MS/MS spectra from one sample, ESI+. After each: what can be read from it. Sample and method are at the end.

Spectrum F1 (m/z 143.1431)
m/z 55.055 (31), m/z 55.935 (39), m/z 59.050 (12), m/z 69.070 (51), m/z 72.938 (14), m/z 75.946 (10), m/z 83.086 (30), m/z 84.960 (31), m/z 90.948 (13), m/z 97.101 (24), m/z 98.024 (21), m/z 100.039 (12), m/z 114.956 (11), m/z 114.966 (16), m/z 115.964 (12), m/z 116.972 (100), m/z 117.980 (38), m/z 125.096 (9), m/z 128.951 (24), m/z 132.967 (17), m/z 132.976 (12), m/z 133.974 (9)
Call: Ion C9H19O+, likely [M+H]+ of C9H18O; structure open. Much of the strong signal is not assigned to this ion. Observed at 97 s.

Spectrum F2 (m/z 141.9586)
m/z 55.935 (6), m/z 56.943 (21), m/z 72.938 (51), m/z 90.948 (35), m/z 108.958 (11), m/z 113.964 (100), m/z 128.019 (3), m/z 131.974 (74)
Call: Reads as inorganic or metal-containing ion. (p = 0.80). Observed at 90 s.

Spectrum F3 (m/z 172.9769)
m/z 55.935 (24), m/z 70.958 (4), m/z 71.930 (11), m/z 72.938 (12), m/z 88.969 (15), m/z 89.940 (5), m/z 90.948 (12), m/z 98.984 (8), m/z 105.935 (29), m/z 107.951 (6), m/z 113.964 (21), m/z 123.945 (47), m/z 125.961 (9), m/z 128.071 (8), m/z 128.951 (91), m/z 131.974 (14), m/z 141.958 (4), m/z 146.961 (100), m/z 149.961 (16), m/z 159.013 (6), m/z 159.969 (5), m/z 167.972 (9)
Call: Reads as inorganic or metal-containing ion. (p = 0.80). Observed at 89 s.

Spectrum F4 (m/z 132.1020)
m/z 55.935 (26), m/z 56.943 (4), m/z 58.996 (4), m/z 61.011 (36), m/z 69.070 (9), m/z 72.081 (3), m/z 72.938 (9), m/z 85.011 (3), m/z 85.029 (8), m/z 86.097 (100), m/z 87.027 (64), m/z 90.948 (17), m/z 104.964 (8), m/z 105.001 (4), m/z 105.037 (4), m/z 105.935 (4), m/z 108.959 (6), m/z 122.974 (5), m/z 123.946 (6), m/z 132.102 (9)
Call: Ion C6H14NO2+, likely [M+H]+ of C6H13NO2; structure open. Much of the strong signal is not assigned to this ion. Observed at 93 s.

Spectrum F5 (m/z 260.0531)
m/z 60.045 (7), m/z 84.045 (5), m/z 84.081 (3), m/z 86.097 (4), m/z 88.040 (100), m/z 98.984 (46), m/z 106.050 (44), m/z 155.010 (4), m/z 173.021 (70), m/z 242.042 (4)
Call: Likely glycero-3-phosphoserine, NC(COP(=O)(O)OCC(O)CO)C(=O)O (C6H14NO8P, [M+H]+). (p = 0.74). Observed at 93 s.
Annotated peaks: m/z 173.021 C3H10O6P+; m/z 106.050 C3H8NO3+; m/z 98.984 H4O4P+; m/z 88.040 C3H6NO2+; m/z 84.045 C4H6NO+; m/z 60.045 C2H6NO+
Ranked candidates for C6H14NO8P [M+H]+: glycero-3-phosphoserine, NC(COP(=O)(O)OCC(O)CO)C(=O)O: 0.74; NC(COP(=O)(O)OC(CO)CO)C(=O)O: 0.05; something else: 0.21

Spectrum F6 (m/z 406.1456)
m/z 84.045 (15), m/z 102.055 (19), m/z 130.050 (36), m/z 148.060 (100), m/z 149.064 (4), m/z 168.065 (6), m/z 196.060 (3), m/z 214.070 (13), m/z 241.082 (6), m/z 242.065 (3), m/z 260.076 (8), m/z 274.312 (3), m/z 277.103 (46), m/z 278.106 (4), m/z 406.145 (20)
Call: Tentatively H-gamma-Glu-gamma-Glu-Glu-OH, NC(CCC(=O)NC(CCC(=O)NC(CCC(=O)O)C(=O)O)C(=O)O)C(=O)O (C15H23N3O10, [M+H]+). (p = 0.56). Observed at 93 s.
Annotated peaks: m/z 406.145 C15H24N3O10+ precursor; m/z 277.103 C10H17N2O7+; m/z 260.076 C10H14NO7+; m/z 241.082 C10H13N2O5+; m/z 168.065 C8H10NO3+; m/z 148.060 C5H10NO4+; m/z 130.050 C5H8NO3+; m/z 102.055 C4H8NO2+; m/z 84.045 C4H6NO+
Ranked candidates for C15H23N3O10 [M+H]+: H-gamma-Glu-gamma-Glu-Glu-OH, NC(CCC(=O)NC(CCC(=O)NC(CCC(=O)O)C(=O)O)C(=O)O)C(=O)O: 0.56; H-Glu-Glu-Glu-OH, NC(CCC(=O)O)C(=O)NC(CCC(=O)O)C(=O)NC(CCC(=O)O)C(=O)O: 0.06; NC(CCC(=O)NC(CCC(=O)O)C(=O)NC(CCC(=O)O)C(=O)O)C(=O)O: 0.05; NC(CCC(=O)O)C(=O)NC(CCC(=O)NC(CCC(=O)O)C(=O)O)C(=O)O: 0.03; something else: 0.30

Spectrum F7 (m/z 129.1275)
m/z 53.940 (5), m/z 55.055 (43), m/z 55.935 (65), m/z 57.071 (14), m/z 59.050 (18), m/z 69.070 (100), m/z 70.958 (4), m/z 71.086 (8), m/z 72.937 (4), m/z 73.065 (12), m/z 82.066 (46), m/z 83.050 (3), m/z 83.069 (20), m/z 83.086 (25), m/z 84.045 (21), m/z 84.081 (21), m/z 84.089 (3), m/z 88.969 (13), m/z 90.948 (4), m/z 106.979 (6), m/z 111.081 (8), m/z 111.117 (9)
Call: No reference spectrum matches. No formula scored well. Mass differences fit C2H6O to 83.086, C4H8 to 73.065. Small ions: 111.117 C8H15+, 84.081 C5H10N+, 83.086 C6H11+, 73.065 C4H9O+, 71.086 C5H11+, 69.070 C5H9+, 59.050 C3H7O+, 57.071 C4H9+, 55.055 C4H7+. Possible markers: 84.081 (lysine or pipecolate immonium). Observed at 91 s.

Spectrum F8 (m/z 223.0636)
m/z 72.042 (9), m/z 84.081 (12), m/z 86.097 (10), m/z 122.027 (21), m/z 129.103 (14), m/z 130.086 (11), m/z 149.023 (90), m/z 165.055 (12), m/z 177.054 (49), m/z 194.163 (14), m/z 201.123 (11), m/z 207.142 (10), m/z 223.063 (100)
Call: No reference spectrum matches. No formula scored well. Small ions: 84.081 C5H10N+. Observed at 96 s.

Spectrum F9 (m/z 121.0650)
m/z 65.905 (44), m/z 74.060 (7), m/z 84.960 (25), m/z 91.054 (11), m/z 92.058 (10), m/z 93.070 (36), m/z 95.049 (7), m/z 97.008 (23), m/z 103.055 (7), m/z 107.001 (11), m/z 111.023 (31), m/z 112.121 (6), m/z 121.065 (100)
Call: The ion is C8H9O+. Observed at 93 s.

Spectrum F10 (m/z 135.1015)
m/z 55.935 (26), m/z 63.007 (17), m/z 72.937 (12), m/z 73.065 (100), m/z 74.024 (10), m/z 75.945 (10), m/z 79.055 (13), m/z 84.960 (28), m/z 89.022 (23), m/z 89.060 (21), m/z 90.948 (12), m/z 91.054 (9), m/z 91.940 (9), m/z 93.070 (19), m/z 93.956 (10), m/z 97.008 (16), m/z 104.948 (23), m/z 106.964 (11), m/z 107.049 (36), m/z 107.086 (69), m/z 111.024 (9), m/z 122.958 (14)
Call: Ion C6H15O3+, likely [M+H]+ of C6H14O3; structure open. Much of the strong signal is not assigned to this ion. Observed at 96 s.

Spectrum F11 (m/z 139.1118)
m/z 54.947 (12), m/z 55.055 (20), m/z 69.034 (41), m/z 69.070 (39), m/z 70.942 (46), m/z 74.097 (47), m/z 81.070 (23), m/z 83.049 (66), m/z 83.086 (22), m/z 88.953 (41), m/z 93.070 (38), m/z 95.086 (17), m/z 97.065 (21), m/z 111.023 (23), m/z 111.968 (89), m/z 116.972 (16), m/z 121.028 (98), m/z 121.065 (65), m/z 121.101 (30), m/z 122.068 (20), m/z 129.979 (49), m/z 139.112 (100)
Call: The ion is C9H15O+. Observed at 94 s.

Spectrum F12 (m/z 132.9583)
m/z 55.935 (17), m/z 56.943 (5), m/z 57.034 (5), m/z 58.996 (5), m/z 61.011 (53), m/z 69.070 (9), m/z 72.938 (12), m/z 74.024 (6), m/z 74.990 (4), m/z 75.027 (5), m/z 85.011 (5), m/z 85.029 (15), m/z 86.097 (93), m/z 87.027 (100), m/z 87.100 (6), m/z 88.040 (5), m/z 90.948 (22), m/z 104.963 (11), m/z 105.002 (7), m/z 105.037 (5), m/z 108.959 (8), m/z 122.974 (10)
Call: Reads as inorganic or metal-containing ion. This scan alone may not settle the call. (p = 0.78). Observed at 92 s.

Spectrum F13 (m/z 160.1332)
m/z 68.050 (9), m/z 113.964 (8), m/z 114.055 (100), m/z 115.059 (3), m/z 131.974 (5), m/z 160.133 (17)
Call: Tentative composition C8H18NO2+. Much of the strong signal is not assigned to this ion. Observed at 97 s.

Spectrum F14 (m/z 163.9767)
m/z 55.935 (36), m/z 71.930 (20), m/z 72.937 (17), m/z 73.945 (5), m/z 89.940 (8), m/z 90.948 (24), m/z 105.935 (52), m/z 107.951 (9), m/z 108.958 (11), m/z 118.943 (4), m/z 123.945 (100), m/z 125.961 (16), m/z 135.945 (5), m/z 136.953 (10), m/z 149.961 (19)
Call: Reads as inorganic or metal-containing ion. (p = 0.80). Observed at 94 s.

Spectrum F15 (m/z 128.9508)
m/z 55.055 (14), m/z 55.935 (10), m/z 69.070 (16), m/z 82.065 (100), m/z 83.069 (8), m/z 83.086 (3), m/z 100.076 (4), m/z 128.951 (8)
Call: Tentative composition C2H3Cl2O2+. The call may need more than this one scan. Much of the strong signal is not assigned to this ion. Observed at 95 s.

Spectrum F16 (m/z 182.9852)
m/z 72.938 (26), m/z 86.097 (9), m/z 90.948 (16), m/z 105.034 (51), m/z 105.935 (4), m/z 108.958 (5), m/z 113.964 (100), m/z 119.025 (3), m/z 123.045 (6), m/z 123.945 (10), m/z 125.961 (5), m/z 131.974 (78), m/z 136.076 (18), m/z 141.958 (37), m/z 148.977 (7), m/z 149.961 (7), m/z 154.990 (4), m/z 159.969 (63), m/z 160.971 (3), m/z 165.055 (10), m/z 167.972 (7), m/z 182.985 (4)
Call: Reads as inorganic or metal-containing ion. (p = 0.80). Observed at 91 s.

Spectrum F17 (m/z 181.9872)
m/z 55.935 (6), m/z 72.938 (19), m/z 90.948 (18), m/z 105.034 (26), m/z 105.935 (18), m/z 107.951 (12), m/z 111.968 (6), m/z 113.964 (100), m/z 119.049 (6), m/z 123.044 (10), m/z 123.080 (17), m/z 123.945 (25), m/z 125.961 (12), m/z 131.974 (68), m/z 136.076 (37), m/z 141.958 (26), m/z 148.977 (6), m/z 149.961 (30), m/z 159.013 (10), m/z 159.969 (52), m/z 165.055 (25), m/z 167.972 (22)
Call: Reads as inorganic or metal-containing ion. (p = 0.80). Observed at 91 s.

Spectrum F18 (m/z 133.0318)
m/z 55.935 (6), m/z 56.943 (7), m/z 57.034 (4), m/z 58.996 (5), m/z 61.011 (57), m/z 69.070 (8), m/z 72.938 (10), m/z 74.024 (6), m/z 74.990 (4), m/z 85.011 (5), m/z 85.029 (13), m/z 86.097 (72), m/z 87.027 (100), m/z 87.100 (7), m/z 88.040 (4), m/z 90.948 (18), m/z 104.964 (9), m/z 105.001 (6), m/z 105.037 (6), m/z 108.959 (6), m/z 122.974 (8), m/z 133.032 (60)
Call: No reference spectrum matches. No formula scored well. Mass differences fit CH2O2 to 87.027, CH4S to 85.029. Small ions: 85.029 C4H5O2+, 69.070 C5H9+. Observed at 93 s.

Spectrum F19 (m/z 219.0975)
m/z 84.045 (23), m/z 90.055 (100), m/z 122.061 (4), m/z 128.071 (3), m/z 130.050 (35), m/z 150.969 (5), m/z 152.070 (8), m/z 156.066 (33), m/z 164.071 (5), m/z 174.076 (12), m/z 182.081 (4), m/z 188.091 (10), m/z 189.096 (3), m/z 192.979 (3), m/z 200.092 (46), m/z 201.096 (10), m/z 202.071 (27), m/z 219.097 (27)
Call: Tentatively CC(NC(=O)CCC(N)C(=O)O)C(=O)O (C8H14N2O5, [M+H]+). (p = 0.63). Observed at 92 s.
Annotated peaks: m/z 219.097 C8H15N2O5+ precursor; m/z 202.071 C8H12NO5+; m/z 174.076 C7H12NO4+; m/z 156.066 C7H10NO3+; m/z 130.050 C5H8NO3+; m/z 90.055 C3H8NO2+; m/z 84.045 C4H6NO+
Ranked candidates for C8H14N2O5 [M+H]+: CC(NC(=O)CCC(N)C(=O)O)C(=O)O: 0.63; gamma-glutamyl-beta-alanine, NC(CCC(=O)NCCC(=O)O)C(=O)O: 0.07; something else: 0.30

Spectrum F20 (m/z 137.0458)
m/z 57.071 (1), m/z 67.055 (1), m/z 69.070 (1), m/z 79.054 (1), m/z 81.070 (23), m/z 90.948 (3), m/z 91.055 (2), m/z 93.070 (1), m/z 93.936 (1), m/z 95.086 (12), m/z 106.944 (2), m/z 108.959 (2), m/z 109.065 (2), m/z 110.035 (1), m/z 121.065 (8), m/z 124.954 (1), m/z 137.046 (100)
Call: The ion is C5H5N4O+. Possibly formed in the source. Observed at 89 s.

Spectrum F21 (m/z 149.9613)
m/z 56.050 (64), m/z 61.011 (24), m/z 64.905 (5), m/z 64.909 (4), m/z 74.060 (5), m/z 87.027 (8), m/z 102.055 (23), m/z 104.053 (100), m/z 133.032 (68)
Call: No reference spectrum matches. No formula scored well. Observed at 94 s.

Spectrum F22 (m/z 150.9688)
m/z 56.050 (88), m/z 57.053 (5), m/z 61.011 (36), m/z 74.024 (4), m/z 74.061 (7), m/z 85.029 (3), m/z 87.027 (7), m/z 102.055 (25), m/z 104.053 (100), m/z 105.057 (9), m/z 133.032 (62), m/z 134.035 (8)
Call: Probably not a sample metabolite as such: iron adduct ion, FeC2H7O4+. This scan alone may not settle the call. (p = 0.95). Observed at 95 s.

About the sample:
Species: Pavona decussata
Instrument: ThermoTM Q-ExactiveTM mass spectrometer
Study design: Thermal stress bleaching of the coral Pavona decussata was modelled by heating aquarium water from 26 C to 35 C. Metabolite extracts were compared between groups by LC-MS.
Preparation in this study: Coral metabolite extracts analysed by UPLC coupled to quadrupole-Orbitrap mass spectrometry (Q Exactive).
Run details: material: coral
Dataset: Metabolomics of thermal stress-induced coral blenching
